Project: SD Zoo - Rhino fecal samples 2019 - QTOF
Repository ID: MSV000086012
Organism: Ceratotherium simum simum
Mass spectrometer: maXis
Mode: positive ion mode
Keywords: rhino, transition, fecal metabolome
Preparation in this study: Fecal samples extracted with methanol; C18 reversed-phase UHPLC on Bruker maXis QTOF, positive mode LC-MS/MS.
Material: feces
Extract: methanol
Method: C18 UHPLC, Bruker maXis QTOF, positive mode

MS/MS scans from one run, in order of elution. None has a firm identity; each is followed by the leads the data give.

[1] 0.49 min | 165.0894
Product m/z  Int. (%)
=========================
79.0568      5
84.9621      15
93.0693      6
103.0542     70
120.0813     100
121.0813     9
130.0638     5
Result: Fragments with one fitting formula: 120.0813 C8H10N+, 103.0542 C8H7+. No formula scored well. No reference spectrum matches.

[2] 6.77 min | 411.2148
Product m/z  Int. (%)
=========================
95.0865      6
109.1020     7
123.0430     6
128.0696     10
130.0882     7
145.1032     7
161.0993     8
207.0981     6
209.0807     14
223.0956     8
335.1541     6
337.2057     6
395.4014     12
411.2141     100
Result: Ion formula probably C23H32NaO5+.

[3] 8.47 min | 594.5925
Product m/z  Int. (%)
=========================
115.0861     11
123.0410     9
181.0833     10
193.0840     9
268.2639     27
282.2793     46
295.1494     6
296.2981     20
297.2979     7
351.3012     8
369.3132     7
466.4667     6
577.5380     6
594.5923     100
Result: Fragments with one fitting formula: 115.0861 C5H11N2O+. No formula scored well. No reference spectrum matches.

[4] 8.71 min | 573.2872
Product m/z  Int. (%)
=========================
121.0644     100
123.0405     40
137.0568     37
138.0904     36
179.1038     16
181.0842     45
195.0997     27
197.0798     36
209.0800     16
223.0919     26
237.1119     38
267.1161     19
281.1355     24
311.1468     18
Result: No formula scored well. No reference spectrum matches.

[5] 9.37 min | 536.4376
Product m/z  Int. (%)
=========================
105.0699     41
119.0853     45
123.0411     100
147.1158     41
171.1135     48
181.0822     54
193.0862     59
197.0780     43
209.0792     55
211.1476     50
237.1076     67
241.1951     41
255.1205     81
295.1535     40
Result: Fragments with one fitting formula: 119.0853 C9H11+, 105.0699 C8H9+. No formula scored well. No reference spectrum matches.
